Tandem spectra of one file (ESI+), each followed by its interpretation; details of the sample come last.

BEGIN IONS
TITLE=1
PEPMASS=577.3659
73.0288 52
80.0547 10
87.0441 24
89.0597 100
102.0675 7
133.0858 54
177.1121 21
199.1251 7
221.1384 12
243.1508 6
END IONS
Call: Likely multiply charged ion. This ion alone may not settle the call. Confidence 0.90. It comes off at 533 s. Energy setting: 30.

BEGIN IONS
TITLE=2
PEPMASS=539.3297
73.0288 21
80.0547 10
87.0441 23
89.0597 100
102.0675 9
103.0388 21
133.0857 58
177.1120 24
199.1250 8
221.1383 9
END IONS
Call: By mass alone: 103.0388 C4H7O3+, 89.0597 C4H9O2+, 87.0441 C4H7O2+, 73.0288 C3H5O2+. The spectrum may be mixed. It comes off at 532 s. Energy setting: 30.

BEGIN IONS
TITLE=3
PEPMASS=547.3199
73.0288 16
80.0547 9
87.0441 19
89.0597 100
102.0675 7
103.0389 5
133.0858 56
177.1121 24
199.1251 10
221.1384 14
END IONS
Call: By mass alone: 103.0389 C4H7O3+, 89.0597 C4H9O2+, 87.0441 C4H7O2+, 73.0288 C3H5O2+. The spectrum may be mixed. It comes off at 533 s. Energy setting: 30.

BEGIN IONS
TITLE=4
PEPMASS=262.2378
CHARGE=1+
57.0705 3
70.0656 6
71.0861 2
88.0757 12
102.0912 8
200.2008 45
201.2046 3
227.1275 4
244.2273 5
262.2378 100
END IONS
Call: [M+H]+ of C14H31NO3, probably 2-[2-(2-hydroxyethoxy)ethyl-octylamino]ethanol, CCCCCCCCN(CCO)CCOCCO. Class: Organonitrogen compounds. Confidence 0.70. It comes off at 530 s. Energy setting: 30.
Peak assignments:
- 57.0705 = C4H9+ (piece *CCCC)
- 70.0656 = C4H8N+ loss of C10H24O3
- 71.0861 = C5H11+ (piece *CCCCC)
- 88.0757 = C4H10NO+ loss of C10H22O2
- 102.0912 = C5H12NO+ loss of C9H20O2
- 200.2008 = C12H26NO+ (piece *CCN(CCO)CCCCCCCC)
- 244.2273 = C14H30NO2+ loss of H2O
- 262.2378 = C14H32NO3+ (precursor)
Candidates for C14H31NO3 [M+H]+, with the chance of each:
- 2-[2-(2-hydroxyethoxy)ethyl-octylamino]ethanol, CCCCCCCCN(CCO)CCOCCO 0.70
- not listed 0.30

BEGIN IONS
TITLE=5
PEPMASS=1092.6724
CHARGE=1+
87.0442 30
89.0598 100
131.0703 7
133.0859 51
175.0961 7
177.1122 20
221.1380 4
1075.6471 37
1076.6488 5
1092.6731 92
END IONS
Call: Tentatively OCCOCCOCCOCCOCCOCCOCCOCCOCCOCCOCCOCCOCCOCCOCCOCCOCCOCCOCCOCCOCCOCCOCCOCCO (C48H98O25, [M+NH4]+). Confidence 0.69. It comes off at 533 s. Energy setting: 30.
Peak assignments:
- 87.0442 = C4H7O2+
- 89.0598 = C4H9O2+
- 131.0703 = C6H11O3+
- 175.0961 = C8H15O4+
- 177.1122 = C8H17O4+
- 221.1380 = C10H21O5+
- 1075.6471 = C48H99O25+ loss of NH3
- 1092.6731 = C48H102NO25+ (precursor)
Candidates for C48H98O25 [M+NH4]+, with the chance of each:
- OCCOCCOCCOCCOCCOCCOCCOCCOCCOCCOCCOCCOCCOCCOCCOCCOCCOCCOCCOCCOCCOCCOCCOCCO 0.69
- not listed 0.31

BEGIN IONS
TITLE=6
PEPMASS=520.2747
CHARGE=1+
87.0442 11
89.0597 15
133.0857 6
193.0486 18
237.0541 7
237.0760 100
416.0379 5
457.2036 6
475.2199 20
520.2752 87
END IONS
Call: Tentative composition C24H42NO11+. Confidence 0.72. It comes off at 531 s. Energy setting: 30.
Peak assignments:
- 87.0442 = C4H7O2+
- 89.0597 = C4H9O2+
- 193.0486 = C10H9O4+
- 237.0541 = C15H9O3+
- 237.0760 = C12H13O5+
- 520.2752 = C24H42NO11+ (precursor)

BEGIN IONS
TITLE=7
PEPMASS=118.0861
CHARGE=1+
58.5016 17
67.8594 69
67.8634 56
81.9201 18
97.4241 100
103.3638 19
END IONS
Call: Tentative composition C5H12NO2+. A better scan would help confirm this. Some main peaks are unassigned, so the spectrum may be mixed. It comes off at 533 s. Energy setting: 30.

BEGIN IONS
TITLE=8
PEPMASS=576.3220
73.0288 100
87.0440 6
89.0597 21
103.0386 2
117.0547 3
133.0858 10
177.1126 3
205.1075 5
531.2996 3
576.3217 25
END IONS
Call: Ion C24H50NO14+, likely [M+NH4]+ of C24H46O14; structure open. Class: Carboxylic acids and derivatives. Confidence 0.76. It comes off at 531 s. Energy setting: 30.
Peak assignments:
- 73.0288 = C3H5O2+
- 87.0440 = C4H7O2+
- 89.0597 = C4H9O2+
- 205.1075 = C9H17O5+
- 576.3217 = C24H50NO14+ (precursor)
Candidates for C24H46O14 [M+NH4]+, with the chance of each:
- O=COCCOCCOCCOCCOCCOCCOCCOCCOCCOCCOCCOC=O (in silico) 0.14
- O=C(O)CCOCCOCCOCCOCCOCCOCCOCCOCCOCCOCCC(=O)O 0.12
- not listed 0.74

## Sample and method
Mass spectrometer: Thermo Scientific Q Exactive Plus
Accession: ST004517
